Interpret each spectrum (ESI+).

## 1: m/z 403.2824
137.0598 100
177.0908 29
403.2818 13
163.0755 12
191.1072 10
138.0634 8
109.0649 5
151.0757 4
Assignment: Tentative formulas, best first: C23H40NaO4+, score 0.12. By mass alone: 109.0649 C7H9O+. Eluted at 414 s.

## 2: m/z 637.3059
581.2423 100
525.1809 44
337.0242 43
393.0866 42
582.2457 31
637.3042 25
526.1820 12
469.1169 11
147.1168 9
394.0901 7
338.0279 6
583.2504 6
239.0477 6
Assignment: Fragments: 581.2423 C29H43O8P2+, 525.1809 C25H35O8P2+, 469.1169 C21H27O8P2+, 393.0866 C15H23O8P2+, 337.0242 C11H15O8P2+, 147.1168 C11H15+. Ion formula probably C33H51O8P2+. Eluted at 410 s.
Structure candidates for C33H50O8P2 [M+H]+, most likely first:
  CC(C)(C)c1ccc(OP2(=O)OCC3(CO2)COP(=O)(Oc2ccc(C(C)(C)C)cc2C(C)(C)C)OC3)c(C(C)(C)C)c1 (47%)
  something else (53%)

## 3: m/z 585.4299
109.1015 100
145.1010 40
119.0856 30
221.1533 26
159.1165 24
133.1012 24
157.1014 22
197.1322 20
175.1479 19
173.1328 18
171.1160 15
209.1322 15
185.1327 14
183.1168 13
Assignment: Fragments: 221.1533 C14H21O2+, 159.1165 C12H15+, 145.1010 C11H13+, 133.1012 C10H13+, 119.0856 C9H11+, 109.1015 C8H13+. Ion C40H57O3+, likely [M+H]+ of C40H56O3; structure open. Eluted at 435 s.
Structure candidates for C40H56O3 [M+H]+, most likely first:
  Antheraxanthin, CC(C=CC=C(C)C=CC1=C(C)CC(O)CC1(C)C)=CC=CC=C(C)C=CC=C(C)C=CC12OC1(C)CC(O)CC2(C)C (24%)
  capsanthin, CC(C=CC=C(C)C=CC(=O)C1(C)CC(O)CC1(C)C)=CC=CC=C(C)C=CC=C(C)C=CC1=C(C)CC(O)CC1(C)C (21%)
  CC(=O)CCCC(C)(C)C(=O)C=CC(C)=CC=CC(C)=CC=CC=C(C)C=CC=C(C)C=CC12OC1(C)CCCC2(C)C (4%)
  something else (51%)

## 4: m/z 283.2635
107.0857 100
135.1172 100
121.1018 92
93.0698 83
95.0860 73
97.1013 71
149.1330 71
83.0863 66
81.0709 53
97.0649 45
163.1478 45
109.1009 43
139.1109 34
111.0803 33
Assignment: Main product ions: 135.1172 C10H15+, 121.1018 C9H13+, 107.0857 C8H11+, 97.1013 C7H13+, 95.0860 C7H11+, 93.0698 C7H9+. Ion C18H35O2+, likely [M+H]+ of C18H34O2; structure open. Class: Fatty Acyls. Eluted at 425 s.

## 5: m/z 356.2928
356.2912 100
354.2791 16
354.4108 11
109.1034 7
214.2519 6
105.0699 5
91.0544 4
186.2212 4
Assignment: Ion formula C22H39NNaO+; adduct and structure open. Another ion of the same compound would help confirm this. Eluted at 430 s.

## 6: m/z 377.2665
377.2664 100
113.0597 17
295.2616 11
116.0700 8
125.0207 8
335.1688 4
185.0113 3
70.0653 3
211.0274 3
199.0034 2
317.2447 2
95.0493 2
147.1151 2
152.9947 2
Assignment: Precursor loses C2H4O2 to 317.2447. By mass alone: 113.0597 C6H9O2+, 95.0493 C6H7O+, 70.0653 C4H8N+. Commonly read as 70.0653 (proline immonium), though other structures fit. Eluted at 404 s.

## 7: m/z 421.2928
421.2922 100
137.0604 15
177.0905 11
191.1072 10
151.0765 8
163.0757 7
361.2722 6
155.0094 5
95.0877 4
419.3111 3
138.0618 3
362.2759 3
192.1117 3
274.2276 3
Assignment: Precursor loses C2H4O2 to 361.2722. Eluted at 421 s.

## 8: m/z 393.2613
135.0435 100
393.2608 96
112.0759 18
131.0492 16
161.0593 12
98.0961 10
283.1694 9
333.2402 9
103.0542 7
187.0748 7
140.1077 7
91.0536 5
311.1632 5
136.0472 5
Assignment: By mass alone: 112.0759 C6H10NO+, 103.0542 C8H7+, 98.0961 C6H12N+. Eluted at 375 s.

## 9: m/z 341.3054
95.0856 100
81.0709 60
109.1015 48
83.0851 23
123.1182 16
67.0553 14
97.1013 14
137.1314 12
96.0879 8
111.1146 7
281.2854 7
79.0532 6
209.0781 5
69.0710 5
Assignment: Ion formula C21H41O3+; adduct and structure open. This scan alone may not settle the call. Eluted at 414 s.

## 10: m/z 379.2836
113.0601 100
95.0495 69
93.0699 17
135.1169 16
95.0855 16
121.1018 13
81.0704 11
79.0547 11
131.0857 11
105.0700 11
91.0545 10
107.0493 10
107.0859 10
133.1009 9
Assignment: Peaks explained: 135.1169 C10H15+, 113.0601 C6H9O2+, 95.0495 C6H7O+, 93.0699 C7H9+. Ion C23H39O4+, likely [M+H]+ of C23H38O4; structure open. Eluted at 384 s.
Structure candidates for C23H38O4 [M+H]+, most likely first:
  Persenone A, CCCCCC=CCC=CCCCCCC=CC(=O)CC(O)COC(C)=O (49%)
  something else (51%)

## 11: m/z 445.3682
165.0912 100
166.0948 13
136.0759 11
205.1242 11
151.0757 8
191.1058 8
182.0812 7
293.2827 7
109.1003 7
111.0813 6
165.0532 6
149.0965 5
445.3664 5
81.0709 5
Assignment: Ion C29H49O3+, likely [M+H]+ of C29H48O3; structure open. This scan alone may not settle the call. Eluted at 377 s.

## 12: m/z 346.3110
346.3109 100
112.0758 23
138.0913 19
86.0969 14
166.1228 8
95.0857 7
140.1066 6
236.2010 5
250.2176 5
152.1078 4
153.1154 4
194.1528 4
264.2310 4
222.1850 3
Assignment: Fragments: 138.0913 C8H12NO+, 112.0758 C6H10NO+, 86.0969 C5H12N+. A weak lead: FA 18:3 amide of piperidine, C23H39NO, [M+H]+. Eluted at 438 s.

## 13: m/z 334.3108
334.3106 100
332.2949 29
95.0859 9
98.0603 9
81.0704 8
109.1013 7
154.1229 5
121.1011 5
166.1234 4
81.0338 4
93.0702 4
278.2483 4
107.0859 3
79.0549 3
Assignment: Fragment formulas: 98.0603 C5H8NO+, 95.0859 C7H11+, 81.0704 C6H9+. Ion formula C22H40NO+; adduct and structure open. Eluted at 433 s.

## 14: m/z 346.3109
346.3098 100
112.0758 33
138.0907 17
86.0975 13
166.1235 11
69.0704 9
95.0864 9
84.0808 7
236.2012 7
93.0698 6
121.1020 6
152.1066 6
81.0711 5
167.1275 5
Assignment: Fragments: 138.0907 C8H12NO+, 112.0758 C6H10NO+. Ion C23H40NO+, likely [M+H]+ of C23H39NO; structure open. Class: Piperidines. Eluted at 439 s.

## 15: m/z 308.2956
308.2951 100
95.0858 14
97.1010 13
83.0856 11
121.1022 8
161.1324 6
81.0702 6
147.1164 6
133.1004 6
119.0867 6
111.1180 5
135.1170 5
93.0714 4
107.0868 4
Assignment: Peaks explained: 121.1022 C9H13+, 97.1010 C7H13+, 95.0858 C7H11+, 83.0856 C6H11+. Ion formula probably C20H38NO+. Eluted at 440 s.

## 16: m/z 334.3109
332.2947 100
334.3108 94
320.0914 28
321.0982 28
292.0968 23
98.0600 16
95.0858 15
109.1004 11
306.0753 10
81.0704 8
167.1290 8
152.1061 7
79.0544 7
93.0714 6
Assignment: Ion formula C22H40NO+; adduct and structure open. This scan alone may not settle the call. Eluted at 438 s.

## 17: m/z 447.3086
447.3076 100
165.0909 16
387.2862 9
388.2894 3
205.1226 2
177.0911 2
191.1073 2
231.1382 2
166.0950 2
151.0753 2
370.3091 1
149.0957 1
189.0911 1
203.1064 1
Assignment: Peaks explained: 387.2862 C23H40NaO3+, 205.1226 C13H17O2+, 165.0909 C10H13O2+. Ion formula probably C25H44NaO5+. Eluted at 426 s.

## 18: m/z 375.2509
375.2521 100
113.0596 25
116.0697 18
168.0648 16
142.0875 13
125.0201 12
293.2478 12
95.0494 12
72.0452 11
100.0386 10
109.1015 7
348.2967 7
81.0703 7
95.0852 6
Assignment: By mass alone: 113.0596 C6H9O2+, 109.1015 C8H13+, 95.0494 C6H7O+. Eluted at 376 s.

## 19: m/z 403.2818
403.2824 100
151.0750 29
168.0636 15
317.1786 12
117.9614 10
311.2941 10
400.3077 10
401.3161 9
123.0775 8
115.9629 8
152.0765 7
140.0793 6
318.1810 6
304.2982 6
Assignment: Not annotated. Eluted at 367 s.

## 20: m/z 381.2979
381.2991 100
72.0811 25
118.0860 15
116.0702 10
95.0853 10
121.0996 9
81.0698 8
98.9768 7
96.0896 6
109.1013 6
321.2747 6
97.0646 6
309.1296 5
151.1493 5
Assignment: Ion formula C21H42NaO4+; adduct and structure open. Another ion of the same compound would help confirm this. Eluted at 411 s.

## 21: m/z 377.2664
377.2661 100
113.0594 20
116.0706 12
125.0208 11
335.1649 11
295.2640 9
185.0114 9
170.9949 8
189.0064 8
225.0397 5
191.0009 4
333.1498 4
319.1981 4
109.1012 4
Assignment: By mass alone: 116.0706 C5H10NO2+, 113.0594 C6H9O2+, 109.1012 C8H13+. Eluted at 403 s.

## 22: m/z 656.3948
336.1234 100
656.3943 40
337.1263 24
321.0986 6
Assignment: Tentative formulas, best first: C33H58N3O8S+, score 0.08. Eluted at 391 s.

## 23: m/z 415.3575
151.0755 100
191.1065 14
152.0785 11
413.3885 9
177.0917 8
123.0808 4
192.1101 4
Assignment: Fragment formulas: 191.1065 C12H15O2+, 151.0755 C9H11O2+. Ion C28H47O2+, likely [M+H]+ of C28H46O2; structure open. Class: Prenol lipids. Eluted at 436 s.
Structure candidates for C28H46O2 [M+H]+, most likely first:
  CC(C)=CCCC(C)CCCC(C)CCCC1(C)CCc2cc(O)c(C)c(C)c2O1 (28%)
  CC(C)=CCCC(C)CCCC(C)CCCC1(C)CCc2c(C)c(O)cc(C)c2O1 (13%)
  something else (59%)

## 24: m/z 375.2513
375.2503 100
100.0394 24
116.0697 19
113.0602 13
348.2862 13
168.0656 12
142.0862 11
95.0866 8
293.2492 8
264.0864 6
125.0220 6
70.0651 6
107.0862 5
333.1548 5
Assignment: By mass alone: 168.0656 C8H10NO3+, 113.0602 C6H9O2+, 100.0394 C4H6NO2+. Eluted at 374 s.

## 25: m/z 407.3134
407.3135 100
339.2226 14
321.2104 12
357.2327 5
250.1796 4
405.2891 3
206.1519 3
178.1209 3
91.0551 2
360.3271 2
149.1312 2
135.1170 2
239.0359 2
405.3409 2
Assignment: Ion formula probably C23H44NaO4+. Another ion of the same compound would help confirm this. Eluted at 424 s.

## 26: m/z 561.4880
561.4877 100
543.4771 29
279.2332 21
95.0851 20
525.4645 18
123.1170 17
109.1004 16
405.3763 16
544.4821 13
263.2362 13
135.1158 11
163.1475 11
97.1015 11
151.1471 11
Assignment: Ion formula C36H65O4+; adduct and structure open. This scan alone may not settle the call. Eluted at 402 s.

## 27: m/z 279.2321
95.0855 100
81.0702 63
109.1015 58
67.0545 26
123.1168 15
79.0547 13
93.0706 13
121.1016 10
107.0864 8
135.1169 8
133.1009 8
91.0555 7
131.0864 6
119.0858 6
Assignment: Probably FA 18:3, C18H30O2, as [M+H]+. Eluted at 370 s.

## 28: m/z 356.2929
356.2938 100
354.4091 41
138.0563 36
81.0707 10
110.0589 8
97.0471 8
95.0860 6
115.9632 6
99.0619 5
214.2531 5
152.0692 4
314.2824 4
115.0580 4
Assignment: Ion formula probably C22H39NNaO+. Another ion of the same compound would help confirm this. Eluted at 428 s.

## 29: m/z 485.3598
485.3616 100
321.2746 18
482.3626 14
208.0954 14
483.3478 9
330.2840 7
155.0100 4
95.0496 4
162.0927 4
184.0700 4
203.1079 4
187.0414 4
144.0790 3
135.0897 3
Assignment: By mass alone: 95.0496 C6H7O+. Eluted at 373 s.
